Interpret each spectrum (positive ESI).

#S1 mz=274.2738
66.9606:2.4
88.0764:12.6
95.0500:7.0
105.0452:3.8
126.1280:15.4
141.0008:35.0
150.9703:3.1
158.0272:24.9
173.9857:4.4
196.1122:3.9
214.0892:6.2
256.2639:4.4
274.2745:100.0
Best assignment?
Composition C16H36NO2+; not identified further. Observed at 6.2 min.

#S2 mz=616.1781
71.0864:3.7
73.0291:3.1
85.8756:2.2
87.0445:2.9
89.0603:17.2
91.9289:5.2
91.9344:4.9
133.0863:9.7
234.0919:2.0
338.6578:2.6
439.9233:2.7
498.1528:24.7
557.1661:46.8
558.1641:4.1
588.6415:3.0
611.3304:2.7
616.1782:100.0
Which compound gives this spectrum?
Low-mass fragments fit 89.0603 C4H9O2+, 87.0445 C4H7O2+, 73.0291 C3H5O2+, 71.0864 C5H11+. Often a marker: 89.0603 (polyethylene glycol unit); isomers are possible. Observed at 6.2 min.

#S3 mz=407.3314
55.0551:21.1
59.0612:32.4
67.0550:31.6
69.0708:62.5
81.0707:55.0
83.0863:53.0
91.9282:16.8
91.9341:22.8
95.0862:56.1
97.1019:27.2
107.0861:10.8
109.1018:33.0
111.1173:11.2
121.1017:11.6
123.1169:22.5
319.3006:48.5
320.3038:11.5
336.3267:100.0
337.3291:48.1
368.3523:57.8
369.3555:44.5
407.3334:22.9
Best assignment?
Low-mass fragments fit 123.1169 C9H15+, 121.1017 C9H13+, 111.1173 C8H15+, 109.1018 C8H13+, 107.0861 C8H11+, 97.1019 C7H13+, 95.0862 C7H11+, 83.0863 C6H11+, 81.0707 C6H9+, 69.0708 C5H9+, 67.0550 C5H7+, 59.0612 C2H7N2+, 55.0551 C4H7+. Observed at 6.2 min.

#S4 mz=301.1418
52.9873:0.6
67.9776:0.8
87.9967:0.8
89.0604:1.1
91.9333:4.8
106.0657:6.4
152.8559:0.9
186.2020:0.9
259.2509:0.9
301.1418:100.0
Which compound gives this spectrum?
Low-mass fragments fit 106.0657 C7H8N+, 89.0604 C4H9O2+. Often a marker: 89.0604 (polyethylene glycol unit); isomers are possible. Observed at 6.3 min.

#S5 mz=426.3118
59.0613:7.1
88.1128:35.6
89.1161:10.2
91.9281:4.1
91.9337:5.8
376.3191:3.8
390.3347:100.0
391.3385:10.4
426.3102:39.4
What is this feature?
Neutral losses: HCl to 390.3347. Low-mass fragments fit 88.1128 C5H14N+, 59.0613 C2H7N2+. Observed at 6.3 min.

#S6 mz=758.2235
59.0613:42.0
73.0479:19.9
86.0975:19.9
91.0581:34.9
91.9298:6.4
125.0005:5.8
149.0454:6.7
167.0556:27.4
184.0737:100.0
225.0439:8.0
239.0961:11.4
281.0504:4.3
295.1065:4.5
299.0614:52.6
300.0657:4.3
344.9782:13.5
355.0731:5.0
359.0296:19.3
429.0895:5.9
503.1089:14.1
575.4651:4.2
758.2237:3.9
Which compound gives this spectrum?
Reads as siloxane background ion. This scan alone may not settle the call. Observed at 6.3 min.

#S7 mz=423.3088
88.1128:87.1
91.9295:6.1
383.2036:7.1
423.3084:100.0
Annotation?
Composition C23H44NaO5+; not identified further. This ion alone may not settle the call. Observed at 6.3 min.

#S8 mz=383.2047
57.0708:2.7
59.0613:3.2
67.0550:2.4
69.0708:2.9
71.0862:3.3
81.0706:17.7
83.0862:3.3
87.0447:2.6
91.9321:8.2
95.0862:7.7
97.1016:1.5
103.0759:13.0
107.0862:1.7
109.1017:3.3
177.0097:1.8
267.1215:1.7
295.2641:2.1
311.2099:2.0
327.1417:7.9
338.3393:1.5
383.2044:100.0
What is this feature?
Likely Tributyl citrate, CCCCOC(=O)CC(O)(CC(=O)OCCCC)C(=O)OCCCC (C18H32O7, [M+Na]+). This scan alone may not settle the call. Observed at 6.4 min.
Chance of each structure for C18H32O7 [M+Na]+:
  Tributyl citrate, CCCCOC(=O)CC(O)(CC(=O)OCCCC)C(=O)OCCCC: 74%
  none of these: 26%
Peak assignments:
  m/z 383.2044 C18H32NaO7+ precursor
  m/z 327.1417 C14H24NaO7+
  m/z 311.2099 C14H31O7+
  m/z 267.1215 C12H20NaO5+
  m/z 109.1017 C8H13+
  m/z 107.0862 C8H11+
  m/z 103.0759 C5H11O2+ (piece *C(=O)OCCCC)
  m/z 97.1016 C7H13+
  m/z 95.0862 C7H11+
  m/z 87.0447 C4H7O2+
  m/z 83.0862 C6H11+
  m/z 81.0706 C6H9+
  m/z 71.0862 C5H11+
  m/z 69.0708 C5H9+
  m/z 67.0550 C5H7+
  m/z 57.0708 C4H9+ (piece *CCCC)

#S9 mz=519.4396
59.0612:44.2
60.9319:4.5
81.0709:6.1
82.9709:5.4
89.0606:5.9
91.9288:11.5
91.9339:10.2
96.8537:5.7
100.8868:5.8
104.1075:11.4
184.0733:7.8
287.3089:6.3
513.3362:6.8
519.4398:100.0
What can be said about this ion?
Ion formula probably C31H60NaO4+. This ion alone may not settle the call. Observed at 6.4 min.

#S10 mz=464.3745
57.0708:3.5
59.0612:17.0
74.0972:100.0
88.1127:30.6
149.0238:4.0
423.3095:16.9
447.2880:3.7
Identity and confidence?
Ion formula probably C28H50NO4+. Observed at 6.4 min.
Peak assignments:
  m/z 88.1127 C5H14N+
  m/z 74.0972 C4H12N+

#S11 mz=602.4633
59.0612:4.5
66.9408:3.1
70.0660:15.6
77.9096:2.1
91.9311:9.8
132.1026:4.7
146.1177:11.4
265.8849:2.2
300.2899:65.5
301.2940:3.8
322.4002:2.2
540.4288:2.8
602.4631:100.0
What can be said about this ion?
Low-mass fragments fit 70.0660 C4H8N+, 59.0612 C2H7N2+. Often a marker: 70.0660 (proline immonium); isomers are possible. Tentative formulas, best first: C33H64NO8+, score 0.48. Observed at 6.5 min.

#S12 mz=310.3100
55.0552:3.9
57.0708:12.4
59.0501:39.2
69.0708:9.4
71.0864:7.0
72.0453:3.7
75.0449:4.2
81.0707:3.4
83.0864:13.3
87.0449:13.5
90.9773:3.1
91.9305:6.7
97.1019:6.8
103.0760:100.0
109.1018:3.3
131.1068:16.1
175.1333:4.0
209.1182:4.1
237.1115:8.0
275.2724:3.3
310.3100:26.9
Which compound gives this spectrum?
Composition C20H40NO+; not identified further. Some main peaks are unassigned, so the spectrum may be mixed. Observed at 6.5 min.

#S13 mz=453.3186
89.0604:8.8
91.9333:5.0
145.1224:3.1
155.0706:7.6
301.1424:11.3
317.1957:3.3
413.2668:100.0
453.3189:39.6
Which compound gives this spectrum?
Ion formula probably C24H46NaO6+. This scan alone may not settle the call. Some main peaks are unassigned, so the spectrum may be mixed. Observed at 6.5 min.

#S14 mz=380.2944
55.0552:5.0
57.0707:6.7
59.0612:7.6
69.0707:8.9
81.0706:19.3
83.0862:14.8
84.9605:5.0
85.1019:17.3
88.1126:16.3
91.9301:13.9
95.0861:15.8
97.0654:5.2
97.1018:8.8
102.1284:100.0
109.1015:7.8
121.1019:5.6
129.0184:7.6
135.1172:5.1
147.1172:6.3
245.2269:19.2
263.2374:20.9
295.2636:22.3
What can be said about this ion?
Tentative formulas, best first: C26H38NO+, score 0.56; C19H43NO4P+, score 0.16. Under C26H38NO+: fragment formulas: 263.2374 C18H31O+, 245.2269 C18H29+, 147.1172 C11H15+, 135.1172 C10H15+, 121.1019 C9H13+, 109.1015 C8H13+, 102.1284 C6H16N+, 97.1018 C7H13+, 97.0654 C6H9O+, 95.0861 C7H11+, 88.1126 C5H14N+, 85.1019 C6H13+, 83.0862 C6H11+, 81.0706 C6H9+, 69.0707 C5H9+, 57.0707 C4H9+, 55.0552 C4H7+. Observed at 6.5 min.

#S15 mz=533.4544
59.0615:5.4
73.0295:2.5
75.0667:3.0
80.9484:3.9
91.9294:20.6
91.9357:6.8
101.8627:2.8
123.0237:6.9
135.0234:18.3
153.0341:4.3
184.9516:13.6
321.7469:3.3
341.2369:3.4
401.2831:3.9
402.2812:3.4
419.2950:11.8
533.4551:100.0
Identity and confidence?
Composition C32H62NaO4+; not identified further. This ion alone may not settle the call. Observed at 6.6 min.

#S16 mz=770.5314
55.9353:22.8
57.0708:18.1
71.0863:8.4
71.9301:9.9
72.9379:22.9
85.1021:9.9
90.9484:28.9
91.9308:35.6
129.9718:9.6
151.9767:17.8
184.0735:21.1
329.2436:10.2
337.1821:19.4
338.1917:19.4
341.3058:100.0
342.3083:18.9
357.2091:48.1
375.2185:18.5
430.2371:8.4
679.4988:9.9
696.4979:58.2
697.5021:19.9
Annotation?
Low-mass fragments fit 85.1021 C6H13+, 71.0863 C5H11+, 57.0708 C4H9+. Observed at 6.6 min.

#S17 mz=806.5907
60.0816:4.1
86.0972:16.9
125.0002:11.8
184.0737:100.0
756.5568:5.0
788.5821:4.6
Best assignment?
Tentatively the lipid PC 35:1;O2 (C43H84NO10P, [M+H]+). This scan alone may not settle the call. Observed at 6.6 min.
Peak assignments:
  m/z 788.5821 C43H83NO9P+
  m/z 756.5568 C42H79NO8P+
  m/z 184.0737 C5H15NO4P+
  m/z 125.0002 C2H6O4P+
  m/z 86.0972 C5H12N+
  m/z 60.0816 C3H10N+

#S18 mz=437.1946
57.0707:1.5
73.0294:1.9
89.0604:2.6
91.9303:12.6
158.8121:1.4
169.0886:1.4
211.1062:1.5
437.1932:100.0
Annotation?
Low-mass fragments fit 89.0604 C4H9O2+, 73.0294 C3H5O2+, 57.0707 C4H9+. Often a marker: 89.0604 (polyethylene glycol unit); isomers are possible. Observed at 6.6 min.

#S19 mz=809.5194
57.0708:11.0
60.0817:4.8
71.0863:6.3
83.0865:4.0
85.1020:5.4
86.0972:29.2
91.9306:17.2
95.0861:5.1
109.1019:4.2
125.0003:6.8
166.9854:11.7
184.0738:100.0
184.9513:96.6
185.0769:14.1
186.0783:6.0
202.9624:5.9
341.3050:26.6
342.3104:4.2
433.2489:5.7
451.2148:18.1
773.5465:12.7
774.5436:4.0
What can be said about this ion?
Neutral losses: HCl to 773.5465. Low-mass fragments fit 95.0861 C7H11+, 86.0972 C5H12N+, 85.1020 C6H13+, 71.0863 C5H11+, 57.0708 C4H9+. Observed at 6.7 min.

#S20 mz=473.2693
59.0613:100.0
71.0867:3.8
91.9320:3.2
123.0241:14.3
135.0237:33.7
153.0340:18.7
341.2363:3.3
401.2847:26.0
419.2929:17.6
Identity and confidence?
Low-mass fragments fit 59.0613 C2H7N2+. Tentative formulas, best first: C27H38KN4O+, score 0.66. The first would be C27H38N4O as [M+K]+. Observed at 6.7 min.

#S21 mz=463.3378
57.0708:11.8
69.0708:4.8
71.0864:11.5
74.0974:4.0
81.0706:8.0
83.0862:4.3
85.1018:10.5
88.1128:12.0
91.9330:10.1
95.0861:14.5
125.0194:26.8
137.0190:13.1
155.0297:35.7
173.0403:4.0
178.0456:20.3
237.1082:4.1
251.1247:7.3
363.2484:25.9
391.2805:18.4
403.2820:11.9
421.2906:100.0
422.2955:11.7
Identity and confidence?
Neutral losses: C3H6 to 421.2906. Low-mass fragments fit 95.0861 C7H11+, 88.1128 C5H14N+, 85.1018 C6H13+, 81.0706 C6H9+, 71.0864 C5H11+, 57.0708 C4H9+. Observed at 6.7 min.

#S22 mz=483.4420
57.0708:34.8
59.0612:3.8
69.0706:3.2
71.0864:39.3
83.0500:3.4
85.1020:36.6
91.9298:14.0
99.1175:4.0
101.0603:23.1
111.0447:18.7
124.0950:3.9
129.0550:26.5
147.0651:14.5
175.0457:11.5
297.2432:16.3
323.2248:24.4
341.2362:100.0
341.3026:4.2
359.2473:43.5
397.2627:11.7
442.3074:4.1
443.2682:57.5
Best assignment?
Ion C30H59O4+, likely [M+H]+ of C30H58O4; structure open. Some main peaks are unassigned, so the spectrum may be mixed. Observed at 6.7 min.

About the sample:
Source: Homo sapiens
Instrument: Q-Exactive
Preparation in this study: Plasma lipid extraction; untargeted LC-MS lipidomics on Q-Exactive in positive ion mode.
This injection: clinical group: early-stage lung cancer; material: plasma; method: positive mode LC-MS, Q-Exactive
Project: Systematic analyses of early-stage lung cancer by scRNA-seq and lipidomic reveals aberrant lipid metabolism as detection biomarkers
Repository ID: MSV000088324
